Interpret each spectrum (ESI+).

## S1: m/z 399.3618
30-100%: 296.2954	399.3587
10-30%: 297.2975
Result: [M+H]+ of C23H46N2O3; probably pendecamaine, CCCCCCCCCCCCCCCC(=O)NCCC[N+](C)(C)CC(=O)[O-] or a near isomer. Likely class: Carboxylic acids and derivatives. It comes off at 353 s.
Peak formulas, by exact mass: 296.2954: C19H38NO+ | 399.3587: precursor
Ranked candidates for C23H46N2O3 [M+H]+: pendecamaine, CCCCCCCCCCCCCCCC(=O)NCCC[N+](C)(C)CC(=O)[O-]: 80% | other: 20%

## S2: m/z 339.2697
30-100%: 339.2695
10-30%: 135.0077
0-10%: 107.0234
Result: Ion formula probably C22H36NaO+. Another ion of the same compound would help confirm this. It comes off at 497 s.

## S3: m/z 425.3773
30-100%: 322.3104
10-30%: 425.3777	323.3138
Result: [M+H]+ of C25H48N2O3; a weak lead is CCCCCCCCC=CCCCCCCCC(=O)NCCC[N+](C)(C)CC(=O)[O-] or something close to it. It comes off at 360 s.
Peak formulas, by exact mass: 322.3104: C21H40NO+ | 425.3777: precursor
Ranked candidates for C25H48N2O3 [M+H]+: CCCCCCCCC=CCCCCCCCC(=O)NCCC[N+](C)(C)CC(=O)[O-]: 69% | other: 31%

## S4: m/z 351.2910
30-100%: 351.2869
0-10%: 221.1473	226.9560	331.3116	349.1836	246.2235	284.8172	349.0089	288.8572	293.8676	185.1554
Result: Ion formula probably C20H40NaO3+. Another ion of the same compound would help confirm this. It comes off at 485 s.

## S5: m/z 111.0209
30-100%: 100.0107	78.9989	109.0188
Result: Ion formula probably C2H8O3P+. A better scan would help confirm this. It comes off at 509 s.

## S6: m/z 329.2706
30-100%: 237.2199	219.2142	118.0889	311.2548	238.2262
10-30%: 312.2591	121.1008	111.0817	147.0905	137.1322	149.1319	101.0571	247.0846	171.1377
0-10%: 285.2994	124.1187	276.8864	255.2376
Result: Tentatively the lipid MG 16:1 (C19H36O4, [M+H]+). A better scan would help confirm this. It comes off at 404 s.
Peak formulas, by exact mass: 111.0817: C7H11O+ | 121.1008: C9H13+ | 137.1322: C10H17+ | 149.1319: C11H17+ | 171.1377: C10H19O2+ | 237.2199: C16H29O+ | 311.2548: C19H35O3+

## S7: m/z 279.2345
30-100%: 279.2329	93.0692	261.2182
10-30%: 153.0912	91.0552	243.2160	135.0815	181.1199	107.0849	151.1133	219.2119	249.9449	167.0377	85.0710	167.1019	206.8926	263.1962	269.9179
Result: Ion formula probably C18H31O2+. It comes off at 380 s.

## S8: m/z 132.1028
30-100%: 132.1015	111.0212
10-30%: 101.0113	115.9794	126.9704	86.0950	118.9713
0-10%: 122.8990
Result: Ion formula probably C6H14NO2+. It comes off at 509 s.

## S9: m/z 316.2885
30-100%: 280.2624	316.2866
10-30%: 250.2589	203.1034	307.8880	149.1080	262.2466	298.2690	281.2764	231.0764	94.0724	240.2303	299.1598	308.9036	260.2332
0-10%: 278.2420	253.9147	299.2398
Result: Ion formula C18H38NO3+; adduct and structure open. A better scan would help confirm this. It comes off at 287 s.

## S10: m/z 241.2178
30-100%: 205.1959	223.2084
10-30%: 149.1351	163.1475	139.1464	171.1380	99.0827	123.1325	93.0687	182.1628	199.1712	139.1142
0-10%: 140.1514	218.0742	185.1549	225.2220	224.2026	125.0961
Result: Likely formula C15H28O2 ([M+H]+, ion C15H29O2+). It comes off at 414 s.
Peak formulas, by exact mass: 93.0687: C7H9+ | 139.1464: C10H19+ | 163.1475: C12H19+ | 171.1380: C10H19O2+ | 185.1549: C11H21O2+ | 199.1712: C12H23O2+ | 205.1959: C15H25+ | 223.2084: C15H27O+
Ranked candidates for C15H28O2 [M+H]+: 11-pentyl-oxacycloundecan-2-one, CCCCCC1CCCCCCCCC(=O)O1: 11% | 14-ethyl-oxacyclotetradecan-2-one, CCC1CCCCCCCCCCCC(=O)O1: 6% | 10-hexyloxecan-2-one, CCCCCCC1CCCCCCCC(=O)O1: 5% | other: 78%

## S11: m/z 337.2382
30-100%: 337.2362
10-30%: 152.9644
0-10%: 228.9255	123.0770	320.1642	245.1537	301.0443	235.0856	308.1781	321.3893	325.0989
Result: Ion formula probably C20H33O4+. A better scan would help confirm this. It comes off at 387 s.

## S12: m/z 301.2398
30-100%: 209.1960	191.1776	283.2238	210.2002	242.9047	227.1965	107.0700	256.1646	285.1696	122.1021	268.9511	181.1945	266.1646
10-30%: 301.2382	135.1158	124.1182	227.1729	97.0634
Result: Ion formula C17H33O4+; adduct and structure open. A better scan would help confirm this. Some main peaks are unassigned, so the spectrum may be mixed. It comes off at 366 s.

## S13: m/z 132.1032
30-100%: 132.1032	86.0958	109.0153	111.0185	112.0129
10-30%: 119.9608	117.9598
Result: Ion formula probably C6H14NO2+. Some main peaks are unassigned, so the spectrum may be mixed. It comes off at 501 s.

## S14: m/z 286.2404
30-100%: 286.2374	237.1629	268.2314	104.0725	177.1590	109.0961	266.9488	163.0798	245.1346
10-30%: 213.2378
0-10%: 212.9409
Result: Ion formula probably C16H32NO3+. A better scan would help confirm this. It comes off at 350 s.

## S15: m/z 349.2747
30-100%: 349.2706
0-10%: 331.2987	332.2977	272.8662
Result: Ion formula probably C20H38NaO3+. Another ion of the same compound would help confirm this. It comes off at 460 s.

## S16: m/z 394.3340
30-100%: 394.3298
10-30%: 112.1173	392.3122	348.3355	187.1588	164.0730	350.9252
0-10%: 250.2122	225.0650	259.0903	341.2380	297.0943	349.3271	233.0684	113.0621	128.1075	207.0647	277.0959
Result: Ion formula probably C24H44NO3+. A better scan would help confirm this. It comes off at 410 s.

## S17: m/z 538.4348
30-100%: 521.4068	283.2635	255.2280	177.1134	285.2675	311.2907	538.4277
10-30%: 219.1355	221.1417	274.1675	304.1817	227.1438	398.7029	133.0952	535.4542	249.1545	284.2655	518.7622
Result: Ion formula C28H60NO8+; adduct and structure open. A better scan would help confirm this. It comes off at 459 s.

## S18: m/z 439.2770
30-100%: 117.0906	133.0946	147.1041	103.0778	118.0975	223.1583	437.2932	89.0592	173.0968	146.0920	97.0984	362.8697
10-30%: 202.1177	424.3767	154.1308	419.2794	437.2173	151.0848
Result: Small ions: 118.0975 C4H12N3O+, 89.0592 C4H9O2+. Commonly read as 89.0592 (polyethylene glycol unit), though other structures fit. No confident formula. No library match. It comes off at 255 s.

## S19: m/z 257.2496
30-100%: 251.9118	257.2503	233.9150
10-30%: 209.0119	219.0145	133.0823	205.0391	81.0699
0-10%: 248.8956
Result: Ion formula probably C16H33O2+. A better scan would help confirm this. Some main peaks are unassigned, so the spectrum may be mixed. It comes off at 459 s.

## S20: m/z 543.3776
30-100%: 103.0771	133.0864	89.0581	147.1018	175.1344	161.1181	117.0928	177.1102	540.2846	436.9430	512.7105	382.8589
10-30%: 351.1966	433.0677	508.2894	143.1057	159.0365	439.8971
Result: Small ions: 117.0928 C6H13O2+, 103.0771 C5H11O2+, 89.0581 C4H9O2+. Commonly read as 89.0581 (polyethylene glycol unit), though other structures fit. No confident formula. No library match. It comes off at 257 s.

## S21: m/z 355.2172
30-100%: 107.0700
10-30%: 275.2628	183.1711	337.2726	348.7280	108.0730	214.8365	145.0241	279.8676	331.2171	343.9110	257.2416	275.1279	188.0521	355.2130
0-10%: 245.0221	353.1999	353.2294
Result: Ion formula probably C16H35O6S+. A better scan would help confirm this. Some main peaks are unassigned, so the spectrum may be mixed. It comes off at 365 s.

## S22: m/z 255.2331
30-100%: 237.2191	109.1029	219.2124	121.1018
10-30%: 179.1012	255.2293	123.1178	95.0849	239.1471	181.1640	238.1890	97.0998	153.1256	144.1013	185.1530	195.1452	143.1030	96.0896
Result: Likely formula C16H30O2 ([M+H]+, ion C16H31O2+). It comes off at 364 s.
Peak formulas, by exact mass: 95.0849: C7H11+ | 97.0998: C7H13+ | 109.1029: C8H13+ | 121.1018: C9H13+ | 123.1178: C9H15+ | 185.1530: C11H21O2+ | 219.2124: C16H27+ | 237.2191: C16H29O+ | 255.2293: precursor
Ranked candidates for C16H30O2 [M+H]+: 5-hexadecanolide, CCCCCCCCCCCC1CCCC(=O)O1: 13% | other: 87%

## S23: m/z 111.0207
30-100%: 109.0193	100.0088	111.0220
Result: Ion formula probably C2H8O3P+. A better scan would help confirm this. It comes off at 506 s.

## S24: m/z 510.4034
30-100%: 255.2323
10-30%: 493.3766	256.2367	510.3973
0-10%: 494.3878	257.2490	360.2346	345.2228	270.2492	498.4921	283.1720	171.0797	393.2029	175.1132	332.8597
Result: Ion formula probably C26H56NO8+. Another ion of the same compound would help confirm this. It comes off at 421 s.
Peak formulas, by exact mass: 255.2323: C16H31O2+ | 257.2490: C16H33O2+ | 493.3766: C26H53O8+ | 510.3973: precursor

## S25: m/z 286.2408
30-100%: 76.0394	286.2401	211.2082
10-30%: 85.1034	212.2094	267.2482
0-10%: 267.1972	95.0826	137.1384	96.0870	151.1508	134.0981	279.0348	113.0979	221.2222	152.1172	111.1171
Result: [M+H]+ of C16H31NO3; probably Gly-C14:0, CCCCCCCCCCCCCC(=O)NCC(=O)O or a near isomer. Likely class: Carboxylic acids and derivatives. A better scan would help confirm this. It comes off at 369 s.
Peak formulas, by exact mass: 76.0394: C2H6NO2+ | 113.0979: C7H13O+ | 134.0981: C9H12N+ | 211.2082: C14H27O+ | 286.2401: precursor
Ranked candidates for C16H31NO3 [M+H]+: Gly-C14:0, CCCCCCCCCCCCCC(=O)NCC(=O)O: 35% | other: 65%

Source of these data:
Species: Homo sapiens
Mass spectrometer: maXis
Preparation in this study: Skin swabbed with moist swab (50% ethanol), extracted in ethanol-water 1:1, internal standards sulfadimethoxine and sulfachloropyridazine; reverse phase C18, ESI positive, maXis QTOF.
This injection: clinical group: healthy; extract: ethanol-water 1:1; method: C18 reverse phase, ESI positive, maXis; material: facial skin swab
Study: Shiseido skin samples
Tags: skin, beauty products
Accession: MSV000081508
